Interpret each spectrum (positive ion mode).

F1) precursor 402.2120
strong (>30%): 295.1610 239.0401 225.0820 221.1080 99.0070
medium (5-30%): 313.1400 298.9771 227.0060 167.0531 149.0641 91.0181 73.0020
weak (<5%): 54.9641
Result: Likely siloxane background ion. A better scan would help confirm this. Eluted at 1278 s.

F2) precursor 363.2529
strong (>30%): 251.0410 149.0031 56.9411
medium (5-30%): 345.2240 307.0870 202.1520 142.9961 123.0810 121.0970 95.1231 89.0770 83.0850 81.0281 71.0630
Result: Tentative composition C22H35O4+. Some main peaks are unassigned, so the spectrum may be mixed. Eluted at 1277 s.

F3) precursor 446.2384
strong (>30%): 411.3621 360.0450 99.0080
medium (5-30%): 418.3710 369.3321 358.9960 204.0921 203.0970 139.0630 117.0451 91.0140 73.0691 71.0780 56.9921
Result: Tentative composition C21H36NO9+. Some main peaks are unassigned, so the spectrum may be mixed. Eluted at 1277 s.

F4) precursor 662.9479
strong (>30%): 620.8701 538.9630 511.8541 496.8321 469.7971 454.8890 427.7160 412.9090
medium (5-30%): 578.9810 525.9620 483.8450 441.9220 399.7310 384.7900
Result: Likely inorganic or metal-containing ion. Eluted at 1277 s.

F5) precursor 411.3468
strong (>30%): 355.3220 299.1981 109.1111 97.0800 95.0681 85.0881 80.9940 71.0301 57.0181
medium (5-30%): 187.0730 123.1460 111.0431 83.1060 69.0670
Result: Ion formula C25H47O4+; adduct and structure open. A better scan would help confirm this. Some main peaks are unassigned, so the spectrum may be mixed. Eluted at 1276 s.

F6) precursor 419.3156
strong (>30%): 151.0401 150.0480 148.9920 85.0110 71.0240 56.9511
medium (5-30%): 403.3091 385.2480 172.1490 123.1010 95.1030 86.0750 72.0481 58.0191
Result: No annotation. Eluted at 1277 s.

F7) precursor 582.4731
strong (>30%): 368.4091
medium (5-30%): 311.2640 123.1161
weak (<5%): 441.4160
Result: Ion formula C34H64NO6+; adduct and structure open. A better scan would help confirm this. Eluted at 1277 s.

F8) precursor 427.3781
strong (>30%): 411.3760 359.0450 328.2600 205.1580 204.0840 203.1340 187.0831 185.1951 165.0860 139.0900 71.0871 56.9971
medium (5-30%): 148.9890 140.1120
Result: Ion formula C26H51O4+; adduct and structure open. A better scan would help confirm this. Some main peaks are unassigned, so the spectrum may be mixed. Eluted at 1276 s.

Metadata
Source: Homo sapiens
Mass spectrometer: Orbitrap Eclipse
Study design: Lipidomics of NIST SRM 1950 reference plasma was used to test a capillary LC/nanoelectrospray method on an Orbitrap Tribrid instrument. MS/MS acquisition in the Orbitrap analyzer was compared with acquisition in the quadrupole linear ion trap (QLT), each in triplicate.
Sample: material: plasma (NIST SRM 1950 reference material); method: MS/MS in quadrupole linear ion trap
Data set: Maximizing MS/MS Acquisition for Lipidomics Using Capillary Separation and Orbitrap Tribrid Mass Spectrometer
Keywords: lipidomics, nanoLC, tribrid instrument
